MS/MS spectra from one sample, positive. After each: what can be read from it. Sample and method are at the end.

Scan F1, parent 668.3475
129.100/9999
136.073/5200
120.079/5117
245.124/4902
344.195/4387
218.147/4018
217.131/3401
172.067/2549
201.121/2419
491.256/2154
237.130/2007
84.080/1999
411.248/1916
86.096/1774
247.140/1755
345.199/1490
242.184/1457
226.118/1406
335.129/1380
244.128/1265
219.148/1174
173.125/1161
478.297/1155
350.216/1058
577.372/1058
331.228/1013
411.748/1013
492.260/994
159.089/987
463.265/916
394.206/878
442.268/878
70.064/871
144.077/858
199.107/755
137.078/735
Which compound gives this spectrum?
Small ions: 86.096 C5H12N+, 84.080 C5H10N+, 70.064 C4H8N+. Often a marker: 86.096 (leucine or isoleucine immonium), 84.080 (lysine or pipecolate immonium); isomers are possible. Observed at 4.3 min.

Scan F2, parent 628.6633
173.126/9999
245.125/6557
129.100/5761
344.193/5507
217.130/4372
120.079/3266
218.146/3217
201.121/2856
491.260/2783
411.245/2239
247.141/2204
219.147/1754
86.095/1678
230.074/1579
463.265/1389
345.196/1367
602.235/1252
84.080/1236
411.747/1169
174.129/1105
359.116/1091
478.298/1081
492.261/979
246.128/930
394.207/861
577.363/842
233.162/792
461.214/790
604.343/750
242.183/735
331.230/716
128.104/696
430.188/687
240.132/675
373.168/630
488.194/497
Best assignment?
Small ions: 86.095 C5H12N+, 84.080 C5H10N+. Often a marker: 86.095 (leucine or isoleucine immonium); isomers are possible. Observed at 4.2 min.

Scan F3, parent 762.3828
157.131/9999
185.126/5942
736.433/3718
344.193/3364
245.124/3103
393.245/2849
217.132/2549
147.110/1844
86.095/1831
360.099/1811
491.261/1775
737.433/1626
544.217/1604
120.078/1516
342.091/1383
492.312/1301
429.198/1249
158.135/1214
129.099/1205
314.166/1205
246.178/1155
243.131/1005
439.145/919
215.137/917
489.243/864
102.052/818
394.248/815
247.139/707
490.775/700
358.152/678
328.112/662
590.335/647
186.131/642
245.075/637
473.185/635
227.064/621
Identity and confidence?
Small ions: 86.095 C5H12N+. Often a marker: 86.095 (leucine or isoleucine immonium); isomers are possible. Observed at 4.3 min.

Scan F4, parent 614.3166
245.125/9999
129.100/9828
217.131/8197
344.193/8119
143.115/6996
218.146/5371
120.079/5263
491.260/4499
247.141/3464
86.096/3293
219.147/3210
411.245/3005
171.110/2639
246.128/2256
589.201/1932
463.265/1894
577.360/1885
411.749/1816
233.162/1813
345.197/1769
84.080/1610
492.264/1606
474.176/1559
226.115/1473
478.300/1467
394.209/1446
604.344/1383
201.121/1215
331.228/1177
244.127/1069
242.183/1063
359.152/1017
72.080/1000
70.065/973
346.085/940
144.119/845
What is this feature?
Tentative composition C26H44N7O10+. The call may need more than this one scan. (p = 0.64). Observed at 4.2 min.
Peak formulas, by exact mass: 70.065 C4H8N+ | 72.080 C4H10N+ | 84.080 C5H10N+ | 86.096 C5H12N+ | 346.085 C12H16N3O9+

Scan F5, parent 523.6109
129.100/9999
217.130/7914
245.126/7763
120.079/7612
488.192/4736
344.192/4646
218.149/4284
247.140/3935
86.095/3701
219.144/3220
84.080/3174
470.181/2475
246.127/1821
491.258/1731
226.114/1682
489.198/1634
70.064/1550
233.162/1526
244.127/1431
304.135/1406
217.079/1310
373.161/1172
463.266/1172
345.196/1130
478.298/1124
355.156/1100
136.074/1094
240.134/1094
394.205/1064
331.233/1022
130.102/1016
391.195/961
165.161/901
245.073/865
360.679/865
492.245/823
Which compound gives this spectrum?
Small ions: 86.095 C5H12N+, 84.080 C5H10N+, 70.064 C4H8N+. Often a marker: 86.095 (leucine or isoleucine immonium), 84.080 (lysine or pipecolate immonium), 70.064 (proline immonium); isomers are possible. Observed at 4.3 min.

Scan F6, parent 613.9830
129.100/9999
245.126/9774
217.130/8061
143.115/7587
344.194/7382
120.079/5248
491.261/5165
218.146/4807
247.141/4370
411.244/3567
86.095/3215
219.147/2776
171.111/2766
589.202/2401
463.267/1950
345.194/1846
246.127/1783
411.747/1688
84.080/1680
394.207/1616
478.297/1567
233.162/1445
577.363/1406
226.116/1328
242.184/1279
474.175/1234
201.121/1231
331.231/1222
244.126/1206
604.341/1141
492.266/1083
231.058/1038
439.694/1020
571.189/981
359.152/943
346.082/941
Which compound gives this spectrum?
Small ions: 86.095 C5H12N+, 84.080 C5H10N+. Often a marker: 86.095 (leucine or isoleucine immonium), 84.080 (lysine or pipecolate immonium); isomers are possible. Observed at 4.2 min.

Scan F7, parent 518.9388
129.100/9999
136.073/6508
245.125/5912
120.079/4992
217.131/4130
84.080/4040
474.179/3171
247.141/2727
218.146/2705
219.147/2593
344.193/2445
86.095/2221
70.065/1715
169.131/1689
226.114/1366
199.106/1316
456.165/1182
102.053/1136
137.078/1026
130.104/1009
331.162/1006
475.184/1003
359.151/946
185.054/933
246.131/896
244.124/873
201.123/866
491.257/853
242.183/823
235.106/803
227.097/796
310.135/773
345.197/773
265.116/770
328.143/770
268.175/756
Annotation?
Small ions: 86.095 C5H12N+, 84.080 C5H10N+, 70.065 C4H8N+. Often a marker: 86.095 (leucine or isoleucine immonium), 84.080 (lysine or pipecolate immonium), 70.065 (proline immonium); isomers are possible. Observed at 4.3 min.

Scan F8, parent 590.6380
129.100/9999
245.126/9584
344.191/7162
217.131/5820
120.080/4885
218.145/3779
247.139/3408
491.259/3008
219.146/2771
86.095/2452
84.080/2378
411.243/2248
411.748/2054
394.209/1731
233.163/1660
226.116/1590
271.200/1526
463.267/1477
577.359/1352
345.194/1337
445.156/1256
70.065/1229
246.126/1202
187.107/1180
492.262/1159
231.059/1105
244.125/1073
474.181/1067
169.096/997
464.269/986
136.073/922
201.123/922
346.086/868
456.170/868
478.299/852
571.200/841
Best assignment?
Small ions: 86.095 C5H12N+, 84.080 C5H10N+, 70.065 C4H8N+. Often a marker: 86.095 (leucine or isoleucine immonium), 84.080 (lysine or pipecolate immonium); isomers are possible. Observed at 4.3 min.

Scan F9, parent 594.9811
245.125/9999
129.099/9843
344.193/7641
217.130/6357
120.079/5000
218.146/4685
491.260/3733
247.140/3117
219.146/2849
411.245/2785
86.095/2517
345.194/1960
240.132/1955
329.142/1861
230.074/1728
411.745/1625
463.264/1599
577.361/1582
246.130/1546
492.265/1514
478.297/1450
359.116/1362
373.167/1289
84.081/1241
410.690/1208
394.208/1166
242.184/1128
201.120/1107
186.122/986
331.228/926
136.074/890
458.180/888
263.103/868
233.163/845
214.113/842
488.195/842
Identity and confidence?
Small ions: 86.095 C5H12N+, 84.081 C5H10N+. Often a marker: 86.095 (leucine or isoleucine immonium); isomers are possible. Observed at 4.2 min.

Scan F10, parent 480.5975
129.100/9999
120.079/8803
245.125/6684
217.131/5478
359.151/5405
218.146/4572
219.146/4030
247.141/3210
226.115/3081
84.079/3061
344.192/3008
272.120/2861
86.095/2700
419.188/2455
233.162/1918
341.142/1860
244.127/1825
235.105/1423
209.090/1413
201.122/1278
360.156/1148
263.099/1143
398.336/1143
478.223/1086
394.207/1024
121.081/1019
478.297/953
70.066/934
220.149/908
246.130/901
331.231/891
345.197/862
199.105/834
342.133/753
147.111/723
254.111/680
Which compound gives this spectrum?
Small ions: 147.111 C6H15N2O2+, 86.095 C5H12N+, 84.079 C5H10N+, 70.066 C4H8N+. Often a marker: 86.095 (leucine or isoleucine immonium), 84.079 (lysine or pipecolate immonium); isomers are possible. Observed at 4.2 min.

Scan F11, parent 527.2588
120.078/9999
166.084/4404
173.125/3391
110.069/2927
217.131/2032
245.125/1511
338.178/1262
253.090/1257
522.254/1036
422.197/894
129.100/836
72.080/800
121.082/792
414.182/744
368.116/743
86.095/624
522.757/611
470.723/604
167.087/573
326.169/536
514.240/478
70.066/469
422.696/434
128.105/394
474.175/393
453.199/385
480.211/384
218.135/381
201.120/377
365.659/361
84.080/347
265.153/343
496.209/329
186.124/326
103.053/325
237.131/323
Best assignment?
Small ions: 86.095 C5H12N+, 72.080 C4H10N+. Observed at 4.2 min.

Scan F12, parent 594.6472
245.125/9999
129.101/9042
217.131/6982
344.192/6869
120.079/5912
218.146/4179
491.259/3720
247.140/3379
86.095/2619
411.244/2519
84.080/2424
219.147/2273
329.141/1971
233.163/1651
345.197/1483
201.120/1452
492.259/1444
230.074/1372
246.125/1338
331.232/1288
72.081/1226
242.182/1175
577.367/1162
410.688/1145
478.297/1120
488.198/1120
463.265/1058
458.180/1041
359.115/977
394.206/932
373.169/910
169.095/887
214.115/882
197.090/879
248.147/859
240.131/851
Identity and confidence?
Small ions: 86.095 C5H12N+, 84.080 C5H10N+, 72.081 C4H10N+. Often a marker: 86.095 (leucine or isoleucine immonium), 84.080 (lysine or pipecolate immonium); isomers are possible. Observed at 4.2 min.

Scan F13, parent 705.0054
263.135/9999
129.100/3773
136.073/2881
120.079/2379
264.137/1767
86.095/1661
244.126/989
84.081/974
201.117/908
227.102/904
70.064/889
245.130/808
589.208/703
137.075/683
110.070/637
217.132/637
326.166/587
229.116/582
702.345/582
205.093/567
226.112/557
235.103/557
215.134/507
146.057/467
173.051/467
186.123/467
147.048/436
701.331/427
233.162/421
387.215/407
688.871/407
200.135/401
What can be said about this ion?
Small ions: 86.095 C5H12N+, 84.081 C5H10N+, 70.064 C4H8N+. Often a marker: 86.095 (leucine or isoleucine immonium); isomers are possible. Observed at 4.1 min.

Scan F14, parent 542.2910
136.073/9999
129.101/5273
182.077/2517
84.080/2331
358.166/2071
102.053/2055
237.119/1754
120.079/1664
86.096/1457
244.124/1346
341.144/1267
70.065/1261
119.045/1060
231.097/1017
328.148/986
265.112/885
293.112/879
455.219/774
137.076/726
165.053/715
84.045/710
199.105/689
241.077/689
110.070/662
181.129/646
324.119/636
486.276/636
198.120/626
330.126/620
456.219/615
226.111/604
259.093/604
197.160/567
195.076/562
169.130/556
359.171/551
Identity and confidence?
Small ions: 86.096 C5H12N+, 84.080 C5H10N+, 84.045 C4H6NO+, 70.065 C4H8N+. Often a marker: 84.080 (lysine or pipecolate immonium); isomers are possible. Observed at 4.1 min.

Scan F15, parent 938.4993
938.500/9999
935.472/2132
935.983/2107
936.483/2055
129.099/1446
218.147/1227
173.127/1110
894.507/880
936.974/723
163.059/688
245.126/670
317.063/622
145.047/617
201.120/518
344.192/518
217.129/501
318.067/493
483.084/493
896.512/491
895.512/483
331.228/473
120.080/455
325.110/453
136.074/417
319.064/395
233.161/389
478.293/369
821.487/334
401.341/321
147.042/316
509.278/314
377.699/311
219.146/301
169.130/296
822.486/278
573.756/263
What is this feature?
Neutral losses: CO2 to 894.507. Observed at 4.3 min.

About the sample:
Species: Solanum tuberosum
Mass spectrometer: maXis
Preparation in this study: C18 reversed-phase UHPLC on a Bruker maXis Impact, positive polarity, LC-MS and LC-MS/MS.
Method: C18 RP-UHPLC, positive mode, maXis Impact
Title: Food potato 2018
